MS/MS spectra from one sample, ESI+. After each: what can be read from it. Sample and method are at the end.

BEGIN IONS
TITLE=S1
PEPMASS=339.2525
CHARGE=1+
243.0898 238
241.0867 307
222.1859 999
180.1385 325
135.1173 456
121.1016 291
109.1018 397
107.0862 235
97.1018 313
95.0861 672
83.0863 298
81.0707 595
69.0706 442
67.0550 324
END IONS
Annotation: Ion formula C20H35O4+; adduct and structure open. Eluted at 12.8 min.
Peaks: 135.1173: C10H15+; 121.1016: C9H13+; 109.1018: C8H13+; 107.0862: C8H11+; 97.1018: C7H13+; 95.0861: C7H11+; 83.0863: C6H11+; 81.0707: C6H9+; 69.0706: C5H9+; 67.0550: C5H7+

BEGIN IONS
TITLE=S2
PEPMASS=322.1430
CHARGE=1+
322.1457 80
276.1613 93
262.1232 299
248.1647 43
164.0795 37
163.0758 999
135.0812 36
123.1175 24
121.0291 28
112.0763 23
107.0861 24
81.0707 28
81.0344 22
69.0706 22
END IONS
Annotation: Candidate ion formulas, none certain: C20H20NO3+ 0.26; C12H24N3O5S+ 0.08. Mass differences fit C2H4O2 to 262.1232. Eluted at 12.7 min.

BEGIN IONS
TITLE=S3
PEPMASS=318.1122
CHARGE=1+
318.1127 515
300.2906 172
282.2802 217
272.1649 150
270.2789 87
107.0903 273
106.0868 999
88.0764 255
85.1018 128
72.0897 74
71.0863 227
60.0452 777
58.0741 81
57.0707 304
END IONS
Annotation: Candidate ion formulas, none certain: C20H16NO3+ 0.80. By mass alone: 106.0868 C4H12NO2+, 88.0764 C4H10NO+, 85.1018 C6H13+, 71.0863 C5H11+, 60.0452 C2H6NO+, 57.0707 C4H9+. Eluted at 12.7 min.

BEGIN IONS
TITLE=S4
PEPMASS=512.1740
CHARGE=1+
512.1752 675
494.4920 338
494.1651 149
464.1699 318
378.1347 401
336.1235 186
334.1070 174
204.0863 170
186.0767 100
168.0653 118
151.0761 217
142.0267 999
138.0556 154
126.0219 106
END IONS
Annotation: Mass differences fit H2O to 494.1651. By mass alone: 151.0761 C9H11O2+, 138.0556 C7H8NO2+. Eluted at 12.7 min.

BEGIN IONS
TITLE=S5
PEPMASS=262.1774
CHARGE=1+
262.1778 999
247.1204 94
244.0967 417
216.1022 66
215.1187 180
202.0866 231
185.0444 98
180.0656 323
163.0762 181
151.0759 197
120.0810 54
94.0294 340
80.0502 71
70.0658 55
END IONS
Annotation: Best ion formula, uncertain: C14H25NNaO2+. This ion alone may not settle the call. Eluted at 12.7 min.

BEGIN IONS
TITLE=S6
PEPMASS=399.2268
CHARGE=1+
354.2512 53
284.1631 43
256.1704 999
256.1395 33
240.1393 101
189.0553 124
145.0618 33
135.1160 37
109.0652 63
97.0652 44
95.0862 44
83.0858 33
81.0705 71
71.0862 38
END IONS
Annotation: Candidate ion formulas, none certain: C23H31N2O4+ 0.19. By mass alone: 109.0652 C7H9O+, 81.0705 C6H9+. Eluted at 12.7 min.

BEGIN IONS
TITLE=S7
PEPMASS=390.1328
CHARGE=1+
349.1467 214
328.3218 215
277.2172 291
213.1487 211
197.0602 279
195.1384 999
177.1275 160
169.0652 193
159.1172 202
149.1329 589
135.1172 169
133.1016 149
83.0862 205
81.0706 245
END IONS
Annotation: Candidate ion formulas, none certain: C15H24N3O7S+ 0.38; C23H20NO5+ 0.25. By mass alone: 159.1172 C12H15+, 149.1329 C11H17+, 135.1172 C10H15+, 133.1016 C10H13+, 83.0862 C6H11+, 81.0706 C6H9+. Eluted at 12.7 min.

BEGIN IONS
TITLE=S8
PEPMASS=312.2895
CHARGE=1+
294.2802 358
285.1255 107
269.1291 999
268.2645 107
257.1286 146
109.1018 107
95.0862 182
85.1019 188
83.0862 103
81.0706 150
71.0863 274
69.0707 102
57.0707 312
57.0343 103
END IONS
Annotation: Ion formula C19H38NO2+; adduct and structure open. Eluted at 12.7 min.
Peaks: 294.2802: C19H36NO+ (loss of H2O); 268.2645: C17H34NO+ (loss of C2H4O); 109.1018: C8H13+; 95.0862: C7H11+; 85.1019: C6H13+; 83.0862: C6H11+; 81.0706: C6H9+; 71.0863: C5H11+; 69.0707: C5H9+; 57.0707: C4H9+; 57.0343: C3H5O+

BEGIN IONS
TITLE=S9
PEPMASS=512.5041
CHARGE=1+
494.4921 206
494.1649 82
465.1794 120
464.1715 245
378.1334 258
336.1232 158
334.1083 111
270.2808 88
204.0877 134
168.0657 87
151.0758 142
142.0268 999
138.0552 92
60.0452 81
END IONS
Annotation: By mass alone: 138.0552 C7H8NO2+. Eluted at 12.7 min.

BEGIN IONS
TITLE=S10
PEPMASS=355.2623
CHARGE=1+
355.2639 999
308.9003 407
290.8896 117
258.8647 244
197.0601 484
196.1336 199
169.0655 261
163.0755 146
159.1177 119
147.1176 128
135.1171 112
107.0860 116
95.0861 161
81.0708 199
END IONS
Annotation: Likely formula C24H38O4 ([M+H-2H2O]+, ion C24H35O2+). Eluted at 12.7 min.
Peaks: 355.2639: C24H35O2+ precursor; 169.0655: C12H9O+ (loss of C12H26O); 163.0755: C10H11O2+ (loss of C14H24); 159.1177: C12H15+ (loss of C12H20O2); 147.1176: C11H15+; 135.1171: C10H15+; 107.0860: C8H11+; 95.0861: C7H11+; 81.0708: C6H9+

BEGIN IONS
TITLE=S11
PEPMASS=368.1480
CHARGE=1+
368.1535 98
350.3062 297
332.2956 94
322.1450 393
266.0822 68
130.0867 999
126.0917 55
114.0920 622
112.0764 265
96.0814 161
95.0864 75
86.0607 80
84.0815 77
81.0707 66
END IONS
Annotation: Candidate ion formulas, none certain: C21H22NO5+ 0.39; C13H26N3O7S+ 0.09. Mass differences fit CH2O2 to 322.1450. By mass alone: 130.0867 C6H12NO2+, 126.0917 C7H12NO+, 114.0920 C6H12NO+, 112.0764 C6H10NO+, 96.0814 C6H10N+, 95.0864 C7H11+, 86.0607 C4H8NO+, 84.0815 C5H10N+, 81.0707 C6H9+. Eluted at 12.7 min.

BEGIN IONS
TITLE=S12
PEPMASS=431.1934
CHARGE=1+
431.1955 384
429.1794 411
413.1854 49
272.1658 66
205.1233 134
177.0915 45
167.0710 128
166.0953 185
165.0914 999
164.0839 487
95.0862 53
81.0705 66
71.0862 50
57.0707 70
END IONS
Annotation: By mass alone: 95.0862 C7H11+, 81.0705 C6H9+, 71.0862 C5H11+, 57.0707 C4H9+. Eluted at 12.7 min.

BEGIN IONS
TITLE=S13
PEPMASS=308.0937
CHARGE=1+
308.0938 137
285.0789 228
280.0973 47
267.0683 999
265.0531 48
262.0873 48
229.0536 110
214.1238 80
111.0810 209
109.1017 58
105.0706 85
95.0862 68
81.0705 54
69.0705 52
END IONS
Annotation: By mass alone: 111.0810 C7H11O+, 109.1017 C8H13+, 105.0706 C8H9+, 95.0862 C7H11+, 81.0705 C6H9+, 69.0705 C5H9+. Eluted at 12.8 min.

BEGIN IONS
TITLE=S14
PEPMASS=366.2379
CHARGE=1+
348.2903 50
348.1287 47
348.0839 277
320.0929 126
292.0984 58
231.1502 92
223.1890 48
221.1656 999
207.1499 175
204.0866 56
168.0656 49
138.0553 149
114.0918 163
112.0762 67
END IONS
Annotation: By mass alone: 138.0553 C7H8NO2+, 114.0918 C6H12NO+, 112.0762 C6H10NO+. Eluted at 12.7 min.

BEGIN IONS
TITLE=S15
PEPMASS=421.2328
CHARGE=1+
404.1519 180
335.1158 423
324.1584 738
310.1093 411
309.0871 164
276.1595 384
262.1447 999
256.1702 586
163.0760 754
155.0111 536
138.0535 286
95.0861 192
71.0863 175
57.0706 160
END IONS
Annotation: Candidate ion formulas, none certain: C22H33N2O6+ 0.14. By mass alone: 95.0861 C7H11+, 71.0863 C5H11+, 57.0706 C4H9+. Eluted at 12.7 min.

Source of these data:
Source given for the study: cereal vinegar sediment (food)
Mass spectrometer: Q Exactive HF-X
Sample metadata: method: positive mode, HSS T3, Q Exactive HF-X; extract: 80% methanol; material: cereal vinegar sediment
Data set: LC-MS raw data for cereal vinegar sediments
